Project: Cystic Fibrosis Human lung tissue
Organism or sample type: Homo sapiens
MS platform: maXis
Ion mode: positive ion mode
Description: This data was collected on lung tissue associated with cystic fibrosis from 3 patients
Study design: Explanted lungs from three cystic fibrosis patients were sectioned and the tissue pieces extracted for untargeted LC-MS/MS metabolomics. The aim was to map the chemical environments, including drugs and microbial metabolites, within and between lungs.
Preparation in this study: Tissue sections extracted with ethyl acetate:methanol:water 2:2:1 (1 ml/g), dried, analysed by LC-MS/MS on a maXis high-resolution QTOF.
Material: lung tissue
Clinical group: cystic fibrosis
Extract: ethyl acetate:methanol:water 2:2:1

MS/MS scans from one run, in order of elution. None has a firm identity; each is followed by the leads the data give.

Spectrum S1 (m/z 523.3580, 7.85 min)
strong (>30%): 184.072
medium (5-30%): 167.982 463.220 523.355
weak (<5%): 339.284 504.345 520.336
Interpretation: Ion formula C26H53NO7P+; adduct and structure open. What was isolated is the M+1 isotope of that ion.

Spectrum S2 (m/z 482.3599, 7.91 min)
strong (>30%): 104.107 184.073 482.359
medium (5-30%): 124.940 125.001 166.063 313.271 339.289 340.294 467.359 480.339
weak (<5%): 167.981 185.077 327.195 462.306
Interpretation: Probably LPC O-16:0, C24H52NO6P, as [M+H]+.
Peak assignments: 104.107 = C5H14NO+; 125.001 = C2H6O4P+; 166.063 = C5H13NO3P+; 327.195 = C14H32O6P+; 339.289 = C21H39O3+; 482.359 = C24H53NO6P+ (precursor)

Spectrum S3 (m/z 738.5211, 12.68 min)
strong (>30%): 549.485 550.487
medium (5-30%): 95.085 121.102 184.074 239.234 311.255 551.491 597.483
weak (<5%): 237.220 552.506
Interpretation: By mass alone: 121.102 C9H13+, 95.085 C7H11+.

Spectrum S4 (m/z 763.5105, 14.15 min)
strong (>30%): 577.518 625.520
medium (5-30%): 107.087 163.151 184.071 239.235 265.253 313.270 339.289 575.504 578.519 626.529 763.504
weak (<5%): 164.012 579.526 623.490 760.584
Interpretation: Best ion formula, uncertain: C43H73NO8P+. What was isolated is the M+1 isotope of that ion.

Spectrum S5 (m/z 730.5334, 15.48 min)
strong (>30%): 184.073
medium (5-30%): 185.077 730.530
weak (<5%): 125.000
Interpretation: Probably PC 32:2, C40H76NO8P, as [M+H]+.

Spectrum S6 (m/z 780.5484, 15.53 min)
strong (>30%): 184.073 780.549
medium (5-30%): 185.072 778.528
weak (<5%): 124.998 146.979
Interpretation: Ion C44H79NO8P+, likely [M+H]+ of C44H78NO8P; structure open. A better scan would help confirm this.

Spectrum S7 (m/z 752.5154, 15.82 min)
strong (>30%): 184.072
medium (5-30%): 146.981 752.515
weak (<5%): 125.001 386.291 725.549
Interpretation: Best ion formula, uncertain: C40H76NNaO8P+. Another ion of the same compound would help confirm this.
Peak assignments: 146.981 = C2H5NaO4P+; 752.515 = C40H76NNaO8P+ (precursor)

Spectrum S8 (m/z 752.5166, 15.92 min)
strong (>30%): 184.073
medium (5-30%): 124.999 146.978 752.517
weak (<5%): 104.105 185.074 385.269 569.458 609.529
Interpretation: Best ion formula, uncertain: C40H76NNaO8P+. Another ion of the same compound would help confirm this.
